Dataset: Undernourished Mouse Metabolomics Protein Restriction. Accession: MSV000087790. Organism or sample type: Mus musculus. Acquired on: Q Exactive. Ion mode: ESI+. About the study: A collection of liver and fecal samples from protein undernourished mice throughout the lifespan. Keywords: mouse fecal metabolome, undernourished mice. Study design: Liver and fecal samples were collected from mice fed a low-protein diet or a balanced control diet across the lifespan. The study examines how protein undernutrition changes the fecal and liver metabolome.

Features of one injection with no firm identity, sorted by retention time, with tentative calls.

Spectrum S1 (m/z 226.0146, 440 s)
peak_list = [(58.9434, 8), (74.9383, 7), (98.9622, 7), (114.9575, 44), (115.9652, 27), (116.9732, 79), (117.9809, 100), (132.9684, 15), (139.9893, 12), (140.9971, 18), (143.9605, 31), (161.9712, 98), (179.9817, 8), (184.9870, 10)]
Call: Reads as inorganic or metal-containing ion.

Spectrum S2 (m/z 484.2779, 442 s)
peak_list = [(67.0549, 8, "C5H7+"), (81.0706, 11, "C6H9+"), (95.0865, 15, "C7H11+"), (104.1080, 10, "C5H14NO+"), (109.1025, 7, "C8H13+"), (123.0815, 8, "C8H11O+"), (126.0232, 39, "C2H8NO3S+"), (151.0769, 100, "C9H11O2+"), (175.1139, 8), (189.1293, 7), (191.1083, 20), (341.2510, 8), (346.2049, 8), (359.2602, 7)]
Call: Best ion formula, uncertain: C25H42NO6S+. A better scan would help confirm this.
Candidates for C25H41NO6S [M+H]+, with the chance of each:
- Cc1c(O)cc2c(c1C)OC(C)(CCCC(C)CCCC(C)C(=O)NCCS(=O)(=O)O)CC2 (in silico), p=11%
- something else, p=89%

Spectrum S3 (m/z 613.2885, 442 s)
peak_list = [(95.0864, 13, "C7H11+"), (105.0711, 12, "C8H9+"), (126.0233, 65, "C2H8NO3S+"), (157.1025, 13, "C12H13+"), (159.1186, 18), (185.1345, 10), (209.1348, 20), (227.1452, 16), (319.2444, 14), (337.2558, 25), (462.2710, 100), (480.2820, 40), (498.2932, 36, "C23H48NO6S2+ loss of C3HNO4"), (516.3004, 16, "C26H46NO7S+ loss of H3NO3S")]
Call: [M+NH4]+ of C26H45NO10S2; a weak lead is 3-Sulfocholyltaurine, CC(CCC(=O)NCCS(=O)(=O)O)C1CCC2C3C(O)CC4CC(OS(=O)(=O)O)CCC4(C)C3CC(O)C12C or something close to it. Class: Steroids and steroid derivatives.
Candidates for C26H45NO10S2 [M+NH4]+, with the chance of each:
- 3-Sulfocholyltaurine, CC(CCC(=O)NCCS(=O)(=O)O)C1CCC2C3C(O)CC4CC(OS(=O)(=O)O)CCC4(C)C3CC(O)C12C, p=26%
- CC(CCC(=O)NCCS(=O)(=O)O)C1CCC2C3C(OS(=O)(=O)O)CC4CC(O)CCC4(C)C3CC(O)C12C, p=16%
- something else, p=58%

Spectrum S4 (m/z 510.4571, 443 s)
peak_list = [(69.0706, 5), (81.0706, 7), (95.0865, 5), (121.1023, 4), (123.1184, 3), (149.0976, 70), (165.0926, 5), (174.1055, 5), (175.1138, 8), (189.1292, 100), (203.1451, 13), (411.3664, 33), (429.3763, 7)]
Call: By mass alone: 81.0706 C6H9+, 69.0706 C5H9+. Tentative formulas, best first: C31H60NO4+ (93% of fragment height).

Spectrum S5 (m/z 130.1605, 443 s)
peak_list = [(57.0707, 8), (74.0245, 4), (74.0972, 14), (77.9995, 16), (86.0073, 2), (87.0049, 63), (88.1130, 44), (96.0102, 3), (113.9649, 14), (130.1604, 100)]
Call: The ion is C8H20N+. A better scan would help confirm this.

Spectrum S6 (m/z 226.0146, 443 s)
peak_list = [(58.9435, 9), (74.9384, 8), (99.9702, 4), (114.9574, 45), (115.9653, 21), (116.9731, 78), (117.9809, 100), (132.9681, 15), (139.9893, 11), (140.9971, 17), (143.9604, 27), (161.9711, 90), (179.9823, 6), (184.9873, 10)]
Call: Reads as inorganic or metal-containing ion.

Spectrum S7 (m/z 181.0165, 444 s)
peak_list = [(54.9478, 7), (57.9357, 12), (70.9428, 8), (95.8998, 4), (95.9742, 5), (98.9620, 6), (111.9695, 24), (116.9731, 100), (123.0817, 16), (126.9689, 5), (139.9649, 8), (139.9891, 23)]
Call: Reads as inorganic or metal-containing ion.

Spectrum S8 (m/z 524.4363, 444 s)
peak_list = [(67.0549, 6, "C5H7+"), (81.0706, 14, "C6H9+"), (83.0862, 6, "C6H11+"), (93.0709, 6, "C7H9+"), (95.0866, 12, "C7H11+"), (105.0708, 7, "C8H9+"), (121.1025, 7, "C9H13+"), (135.1185, 7, "C10H15+"), (149.0976, 100, "C10H13O+"), (165.0927, 18, "C10H13O2+"), (349.1656, 5), (377.0017, 5), (425.3441, 14, "C29H45O2+ loss of C2H13NO3"), (443.3567, 6, "C29H47O3+ loss of C2H11NO2")]
Call: C31H58NO5+; most likely C31H54O5 as [M+NH4]+. No structure assigned.

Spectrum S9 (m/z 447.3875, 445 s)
peak_list = [(57.0707, 6, "C4H9+"), (69.0707, 5, "C5H9+"), (81.0706, 4, "C6H9+"), (93.0708, 7, "C7H9+"), (95.0867, 5, "C7H11+"), (105.0710, 4, "C8H9+"), (109.1024, 5, "C8H13+"), (121.1020, 5, "C9H13+"), (149.0977, 100, "C10H13O+"), (174.1055, 11), (175.1133, 13, "C12H15O+"), (189.1293, 87, "C13H17O+"), (203.1449, 13, "C14H19O+"), (411.3673, 10, "C29H47O+ loss of 2 H2O")]
Call: C29H51O3+; most likely C29H50O3 as [M+H]+. No structure assigned. Class: Prenol lipids.
Candidates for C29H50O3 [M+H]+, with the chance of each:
- Tocopherylquinone, CC1=C(C)C(=O)C(CCC(C)(O)CCCC(C)CCCC(C)CCCC(C)C)=C(C)C1=O, p=30%
- Cc1c(C)c2c(c(C)c1O)CCC(C)(CCCC(C)CCCC(C)CCCC(C)(C)O)O2, p=8%
- Cc1c(C)c2c(c(C)c1O)CCC(C)(CCCC(C)CCCC(C)CCC(O)C(C)C)O2, p=3%
- Cc1cc(C)c2c(c1C)OC(C)(CCCC(C)CCCC(C)(O)CCCC(C)(C)O)CC2 (in silico), p=3%
- something else, p=56%

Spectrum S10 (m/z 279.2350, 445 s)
peak_list = [(67.0550, 97, "C5H7+"), (69.0706, 10, "C5H9+"), (79.0547, 11, "C6H7+"), (81.0707, 100, "C6H9+ loss of C12H22O2"), (93.0707, 14, "C7H9+ loss of C11H22O2"), (95.0864, 85, "C7H11+ loss of C11H20O2"), (109.1024, 28, "C8H13+ loss of C10H18O2"), (123.1178, 16, "C9H15+ loss of C9H16O2"), (137.1335, 12, "C10H17+ loss of C8H14O2"), (149.0249, 90), (173.0539, 10), (201.0486, 75), (219.0588, 92), (279.2337, 39, "C18H31O2+ (precursor)")]
Call: The ion is C18H31O2+. Class: Fatty Acyls. A better scan would help confirm this.

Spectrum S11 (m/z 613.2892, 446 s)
peak_list = [(95.0863, 15, "C7H11+"), (126.0231, 75, "C2H8NO3S+"), (145.1025, 17, "C11H13+"), (157.1030, 15), (159.1184, 17, "C12H15+"), (209.1342, 23), (213.1660, 16), (227.1817, 15), (319.2441, 14), (337.2559, 35), (462.2715, 100), (480.2830, 51), (498.2928, 46, "C23H48NO6S2+ loss of C3HNO4"), (516.3027, 25, "C26H46NO7S+ loss of H3NO3S")]
Call: [M+NH4]+ of C26H45NO10S2; a weak lead is 3-Sulfocholyltaurine, CC(CCC(=O)NCCS(=O)(=O)O)C1CCC2C3C(O)CC4CC(OS(=O)(=O)O)CCC4(C)C3CC(O)C12C or something close to it. Class: Steroids and steroid derivatives.
Candidates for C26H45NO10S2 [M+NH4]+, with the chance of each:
- 3-Sulfocholyltaurine, CC(CCC(=O)NCCS(=O)(=O)O)C1CCC2C3C(O)CC4CC(OS(=O)(=O)O)CCC4(C)C3CC(O)C12C, p=26%
- CC(CCC(=O)NCCS(=O)(=O)O)C1CCC2C3C(OS(=O)(=O)O)CC4CC(O)CCC4(C)C3CC(O)C12C, p=16%
- something else, p=58%

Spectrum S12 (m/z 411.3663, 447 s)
peak_list = [(69.0706, 9, "C5H9+"), (72.9141, 4), (78.0962, 5), (81.0708, 6, "C6H9+"), (95.0863, 8, "C7H11+"), (133.1030, 6, "C10H13+"), (149.0976, 63, "C10H13O+"), (174.1054, 13), (175.1139, 16, "C12H15O+"), (189.1293, 100, "C13H17O+"), (203.1452, 11, "C14H19O+"), (263.9580, 6), (411.3662, 18, "C29H47O+ (precursor)")]
Call: [M+H]+ of C29H46O; a weak lead is CC(C)=CCCC(C)CCCC(C)=CCCC1(C)CCc2cc(C)c(C)c(C)c2O1 or something close to it. Class: Prenol lipids.
Candidates, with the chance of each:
- CC(C)=CCCC(C)CCCC(C)=CCCC1(C)CCc2cc(C)c(C)c(C)c2O1 as [M+H]+, p=9%
- CC(C)=CCCC(C)CCCC(C)CCCC1(C)CCc2c(C)c(O)c(C)c(C)c2O1 as [M+H-H2O]+, p=6%
- CC(C)=CCCC(C)CCCC(C)=CCCC1(C)CCc2c(C)cc(C)c(C)c2O1 as [M+H]+ (in silico), p=3%
- something else, p=82%

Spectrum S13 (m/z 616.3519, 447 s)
peak_list = [(62.0609, 17, "C2H8NO+"), (81.0347, 8, "C5H5O+"), (81.0708, 8, "C6H9+"), (86.0610, 16, "C4H8NO+"), (98.9852, 20, "H4O4P+"), (109.0297, 19, "C6H5O2+"), (127.0399, 6, "C6H7O3+"), (207.0078, 11), (225.0182, 7), (243.0286, 9), (286.0718, 100), (313.2772, 6), (561.6454, 6), (575.2849, 6)]
Call: C27H55NO12P+; most likely C27H54NO12P as [M+H]+. No structure assigned.
Candidates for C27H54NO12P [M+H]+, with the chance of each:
- CCCCCCCCCCCCCCCC(=O)OCC(O)COC1OC(COP(=O)(O)OCCN)C(O)C(O)C1O (in silico), p=16%
- something else, p=84%

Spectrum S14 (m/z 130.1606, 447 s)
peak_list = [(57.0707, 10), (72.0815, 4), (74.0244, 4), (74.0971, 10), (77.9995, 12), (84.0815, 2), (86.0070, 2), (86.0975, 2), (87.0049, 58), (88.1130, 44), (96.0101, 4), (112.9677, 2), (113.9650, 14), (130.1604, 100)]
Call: The ion is C8H20N+. A better scan would help confirm this.

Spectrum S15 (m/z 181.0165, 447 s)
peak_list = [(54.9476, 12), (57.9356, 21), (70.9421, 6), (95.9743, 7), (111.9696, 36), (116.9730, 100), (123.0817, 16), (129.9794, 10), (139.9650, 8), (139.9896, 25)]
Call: Reads as inorganic or metal-containing ion.

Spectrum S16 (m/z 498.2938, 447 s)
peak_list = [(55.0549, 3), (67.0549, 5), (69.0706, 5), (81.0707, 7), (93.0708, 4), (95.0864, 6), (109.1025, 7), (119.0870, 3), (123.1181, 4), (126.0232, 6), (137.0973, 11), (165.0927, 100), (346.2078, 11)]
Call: By mass alone: 109.1025 C8H13+, 95.0864 C7H11+, 81.0707 C6H9+, 67.0549 C5H7+. Tentative formulas, best first: C26H45NO6P+ (94% of fragment height).

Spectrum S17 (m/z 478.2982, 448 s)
peak_list = [(62.0609, 8, "C2H8NO+"), (67.0550, 17, "C5H7+"), (69.0706, 11, "C5H9+"), (81.0706, 18, "C6H9+"), (95.0865, 16, "C7H11+"), (107.0868, 10, "C8H11+"), (109.1022, 11, "C8H13+"), (137.0979, 9, "C9H13O+"), (149.0977, 25, "C10H13O+"), (164.0852, 17), (165.0925, 100, "C10H13O2+"), (337.2771, 33, "C21H37O3+ loss of C2H8NO4P"), (442.3471, 28), (460.3596, 24)]
Call: Likely the lipid LPE 18:2 (C23H44NO7P, [M+H]+). A better scan would help confirm this.

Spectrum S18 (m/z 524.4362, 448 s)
peak_list = [(79.0550, 5, "C6H7+"), (81.0708, 6, "C6H9+"), (91.0548, 5, "C7H7+"), (93.0710, 6, "C7H9+"), (95.0863, 9, "C7H11+"), (105.0705, 5, "C8H9+"), (109.1023, 7, "C8H13+"), (119.0867, 6, "C9H11+"), (149.0975, 100, "C10H13O+"), (152.8225, 5), (165.0926, 35, "C10H13O2+"), (425.3439, 19, "C29H45O2+ loss of C2H13NO3"), (436.1834, 5), (443.3559, 11, "C29H47O3+ loss of C2H11NO2")]
Call: The ion is C31H58NO5+. A better scan would help confirm this.

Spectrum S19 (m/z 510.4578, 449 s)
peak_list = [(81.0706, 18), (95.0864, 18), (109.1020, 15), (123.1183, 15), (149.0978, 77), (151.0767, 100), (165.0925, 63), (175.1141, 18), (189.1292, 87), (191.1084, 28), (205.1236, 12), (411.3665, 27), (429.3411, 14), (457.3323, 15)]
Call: By mass alone: 123.1183 C9H15+, 109.1020 C8H13+, 95.0864 C7H11+, 81.0706 C6H9+. Tentative formulas, best first: C31H60NO4+ (92% of fragment height).

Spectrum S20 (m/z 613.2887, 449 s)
peak_list = [(81.0706, 17, "C6H9+"), (105.0707, 16, "C8H9+"), (107.0865, 19, "C8H11+"), (126.0232, 68, "C2H8NO3S+"), (145.1025, 13, "C11H13+"), (157.1029, 17), (159.1187, 15), (208.0659, 16, "C7H14NO4S+"), (209.1350, 23), (319.2443, 17), (337.2574, 31), (462.2709, 100), (480.2818, 49), (498.2910, 49, "C23H48NO6S2+ loss of C3HNO4")]
Call: [M+NH4]+ of C26H45NO10S2; a weak lead is 3-Sulfocholyltaurine, CC(CCC(=O)NCCS(=O)(=O)O)C1CCC2C3C(O)CC4CC(OS(=O)(=O)O)CCC4(C)C3CC(O)C12C or something close to it. Class: Steroids and steroid derivatives.
Candidates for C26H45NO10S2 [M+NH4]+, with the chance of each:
- 3-Sulfocholyltaurine, CC(CCC(=O)NCCS(=O)(=O)O)C1CCC2C3C(O)CC4CC(OS(=O)(=O)O)CCC4(C)C3CC(O)C12C, p=26%
- CC(CCC(=O)NCCS(=O)(=O)O)C1CCC2C3C(OS(=O)(=O)O)CC4CC(O)CCC4(C)C3CC(O)C12C, p=16%
- something else, p=58%

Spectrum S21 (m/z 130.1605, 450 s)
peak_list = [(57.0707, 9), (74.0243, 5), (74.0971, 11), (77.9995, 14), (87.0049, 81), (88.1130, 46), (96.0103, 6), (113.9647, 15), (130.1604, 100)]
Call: The ion is C8H20N+. A better scan would help confirm this.

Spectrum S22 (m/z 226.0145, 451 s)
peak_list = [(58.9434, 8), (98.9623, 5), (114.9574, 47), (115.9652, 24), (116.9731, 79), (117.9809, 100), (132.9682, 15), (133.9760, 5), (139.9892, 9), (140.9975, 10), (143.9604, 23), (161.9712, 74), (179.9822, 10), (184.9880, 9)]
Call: Reads as inorganic or metal-containing ion.

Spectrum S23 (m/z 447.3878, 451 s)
peak_list = [(69.0706, 7, "C5H9+"), (81.0705, 8, "C6H9+"), (93.0709, 7, "C7H9+"), (95.0863, 6, "C7H11+"), (109.1022, 5, "C8H13+"), (121.1022, 9, "C9H13+"), (149.0977, 100, "C10H13O+"), (151.0769, 44, "C9H11O2+"), (174.1055, 8), (175.1134, 15, "C12H15O+"), (189.1294, 74, "C13H17O+"), (191.1091, 5, "C12H15O2+"), (203.1449, 14, "C14H19O+"), (411.3660, 9, "C29H47O+ loss of 2 H2O")]
Call: Best ion formula, uncertain: C29H51O3+. The call may need more than this one scan.
Candidates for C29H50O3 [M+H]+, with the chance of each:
- CC1=C(C)C(=O)C2(CCC(C)CCCC(C)CCCC(C)CCCC(C)C)OC2(C)C1=O, p=9%
- CC1=C(C)C2=C(CCC(C)(CCCC(C)CCCC(C)CCCC(C)C)O2)C(C)(O)C1=O, p=6%
- CC1=C(C)C(C)(O)C(=O)C2=C1OC(C)(CCCC(C)CCCC(C)CCCC(C)C)CC2, p=4%
- something else, p=81%

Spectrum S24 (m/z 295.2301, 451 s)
peak_list = [(55.0550, 43, "C4H7+"), (67.0550, 58, "C5H7+"), (71.0863, 58, "C5H11+"), (79.0550, 45, "C6H7+"), (81.0707, 59, "C6H9+"), (91.0552, 37, "C7H7+"), (93.0708, 80, "C7H9+"), (95.0867, 43, "C7H11+"), (99.0816, 40, "C6H11O+ loss of C12H20O2"), (107.0864, 37, "C8H11+ loss of C10H20O3"), (121.1027, 44, "C9H13+ loss of C9H18O3"), (135.1179, 39, "C10H15+ loss of C8H16O3"), (179.1448, 100, "C12H19O+ loss of C6H12O2"), (277.2188, 91, "C18H29O2+ loss of H2O")]
Call: Best ion formula, uncertain: C18H31O3+.

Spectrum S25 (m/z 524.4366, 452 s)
peak_list = [(55.0550, 12, "C4H7+"), (69.0706, 25, "C5H9+"), (79.0549, 9, "C6H7+"), (81.0707, 24, "C6H9+"), (93.0708, 9, "C7H9+"), (95.0865, 17, "C7H11+"), (107.0865, 9, "C8H11+"), (109.1021, 13, "C8H13+"), (123.1185, 12, "C9H15+"), (149.0974, 45, "C10H13O+"), (165.0927, 100, "C10H13O2+"), (205.1243, 13, "C13H17O2+"), (425.3459, 45, "C29H45O2+ loss of C2H13NO3"), (443.3569, 52, "C29H47O3+ loss of C2H11NO2")]
Call: Best ion formula, uncertain: C31H58NO5+. A better scan would help confirm this.

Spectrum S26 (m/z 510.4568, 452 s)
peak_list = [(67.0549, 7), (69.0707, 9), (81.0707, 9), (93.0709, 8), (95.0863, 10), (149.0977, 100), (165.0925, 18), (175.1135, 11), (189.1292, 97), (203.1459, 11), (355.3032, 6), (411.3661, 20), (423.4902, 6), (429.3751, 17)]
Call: By mass alone: 95.0863 C7H11+, 93.0709 C7H9+, 81.0707 C6H9+, 69.0707 C5H9+, 67.0549 C5H7+. Tentative formulas, best first: C31H60NO4+ (76% of fragment height).

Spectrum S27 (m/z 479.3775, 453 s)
peak_list = [(55.0551, 10, "C4H7+"), (67.0550, 9, "C5H7+"), (69.0706, 26, "C5H9+"), (81.0707, 29, "C6H9+"), (83.0863, 7, "C6H11+"), (95.0864, 23, "C7H11+"), (107.0866, 6, "C8H11+"), (109.1022, 13, "C8H13+"), (123.1178, 7, "C9H15+"), (149.0982, 12, "C10H13O+"), (165.0927, 100, "C10H13O2+"), (205.1239, 15, "C13H17O2+"), (425.3445, 30, "C29H45O2+ loss of 3 H2O"), (443.3557, 16, "C29H47O3+ loss of 2 H2O")]
Call: [M+H]+ of C29H50O5; a weak lead is Cc1c(C)c2c(c(C)c1O)CCC(C)(CCCC(C)CCCC(C)(O)CCC(O)C(C)(C)O)O2 or something close to it. Class: Prenol lipids.
Candidates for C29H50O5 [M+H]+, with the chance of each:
- Cc1c(C)c2c(c(C)c1O)CCC(C)(CCCC(C)CCCC(C)(O)CCC(O)C(C)(C)O)O2, p=12%
- CCC(O)C(O)CCC(C)(O)CCCC(C)CCCC1(C)CCc2c(C)c(O)c(C)c(C)c2O1, p=6%
- Cc1c(C)c2c(c(C)c1O)CCC(C)(CCCC(CO)CCCC(CO)CCCC(C)CO)O2, p=4%
- something else, p=78%

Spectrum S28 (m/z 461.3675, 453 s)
peak_list = [(55.0551, 9, "C4H7+"), (69.0706, 18, "C5H9+"), (81.0707, 25, "C6H9+"), (95.0865, 18, "C7H11+"), (109.1024, 15, "C8H13+"), (119.0867, 8, "C9H11+"), (123.1182, 9, "C9H15+"), (149.0976, 15, "C10H13O+"), (165.0927, 100, "C10H13O2+"), (191.1083, 8, "C12H15O2+"), (203.1083, 8, "C13H15O2+"), (205.1242, 10, "C13H17O2+"), (425.3459, 15, "C29H45O2+ loss of 2 H2O"), (443.3565, 9, "C29H47O3+ loss of H2O")]
Call: The ion is C29H49O4+. Class: Prenol lipids. A better scan would help confirm this.
Candidates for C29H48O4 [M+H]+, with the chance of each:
- 13'-carboxy-alpha-tocopherol, Cc1c(C)c2c(c(C)c1O)CCC(C)(CCCC(C)CCCC(C)CCCC(C)C(=O)O)O2, p=26%
- something else, p=74%

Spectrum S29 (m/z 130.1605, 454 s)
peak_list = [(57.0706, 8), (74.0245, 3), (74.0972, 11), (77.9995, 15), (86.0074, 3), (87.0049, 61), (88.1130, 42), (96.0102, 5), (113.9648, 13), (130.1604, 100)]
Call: The ion is C8H20N+. A better scan would help confirm this.
